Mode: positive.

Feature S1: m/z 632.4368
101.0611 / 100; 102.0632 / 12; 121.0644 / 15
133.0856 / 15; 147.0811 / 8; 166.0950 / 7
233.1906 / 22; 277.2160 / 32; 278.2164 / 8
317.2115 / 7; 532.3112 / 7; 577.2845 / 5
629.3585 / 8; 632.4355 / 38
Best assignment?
Composition C33H62NO10+; not identified further. Elutes at 446 s.

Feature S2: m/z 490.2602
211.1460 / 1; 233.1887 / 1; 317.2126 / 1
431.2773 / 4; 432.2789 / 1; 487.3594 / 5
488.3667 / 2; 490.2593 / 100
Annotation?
Ion formula probably C25H41NNaO5S+. Another ion of the same compound would help confirm this. Elutes at 447 s.

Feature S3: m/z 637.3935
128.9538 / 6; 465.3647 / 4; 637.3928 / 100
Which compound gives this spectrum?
Composition C33H58NaO10+; not identified further. Another ion of the same compound would help confirm this. Elutes at 448 s.

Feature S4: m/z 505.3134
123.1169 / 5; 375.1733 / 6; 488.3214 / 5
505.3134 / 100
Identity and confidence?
Ion formula probably C27H46NaO7+. Another ion of the same compound would help confirm this. Elutes at 455 s.

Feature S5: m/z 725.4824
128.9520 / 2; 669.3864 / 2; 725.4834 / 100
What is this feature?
Ion formula probably C38H70NaO11+. Another ion of the same compound would help confirm this. Elutes at 455 s.

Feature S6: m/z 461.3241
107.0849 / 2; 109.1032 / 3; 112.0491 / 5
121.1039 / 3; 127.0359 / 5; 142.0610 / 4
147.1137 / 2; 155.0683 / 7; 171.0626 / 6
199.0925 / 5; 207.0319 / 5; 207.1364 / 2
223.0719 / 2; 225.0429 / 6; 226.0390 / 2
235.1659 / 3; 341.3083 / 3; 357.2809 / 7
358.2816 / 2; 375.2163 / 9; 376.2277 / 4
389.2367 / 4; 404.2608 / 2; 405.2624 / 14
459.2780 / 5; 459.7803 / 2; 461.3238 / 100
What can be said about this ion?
Composition C26H46NaO5+; not identified further. A better scan would help confirm this. Elutes at 459 s.

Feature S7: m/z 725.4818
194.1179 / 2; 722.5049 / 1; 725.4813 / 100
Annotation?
Composition C38H70NaO11+; not identified further. Another ion of the same compound would help confirm this. Elutes at 461 s.

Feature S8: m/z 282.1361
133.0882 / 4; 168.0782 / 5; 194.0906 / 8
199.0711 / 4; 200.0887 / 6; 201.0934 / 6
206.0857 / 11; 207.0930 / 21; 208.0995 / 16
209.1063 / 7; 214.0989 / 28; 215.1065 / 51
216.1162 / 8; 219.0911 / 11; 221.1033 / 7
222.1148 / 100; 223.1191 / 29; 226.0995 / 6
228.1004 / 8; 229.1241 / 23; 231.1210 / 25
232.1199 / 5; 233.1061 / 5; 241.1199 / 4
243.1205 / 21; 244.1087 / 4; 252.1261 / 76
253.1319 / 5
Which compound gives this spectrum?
Neutral losses: CH2O to 252.1261, C2H4O2 to 222.1148. Elutes at 461 s.

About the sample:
Organism or sample type: Homo sapiens
MS platform: maXis
Preparation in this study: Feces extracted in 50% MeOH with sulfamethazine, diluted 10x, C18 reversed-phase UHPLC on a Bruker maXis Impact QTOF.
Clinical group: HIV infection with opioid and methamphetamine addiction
Treatment: with buffer
Extract: 50% methanol
Method: C18 RP-UHPLC, Bruker maXis Impact
Material: feces
Project: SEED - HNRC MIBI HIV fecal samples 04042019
Tags: CMI, SEED, HIV, fecal, Human
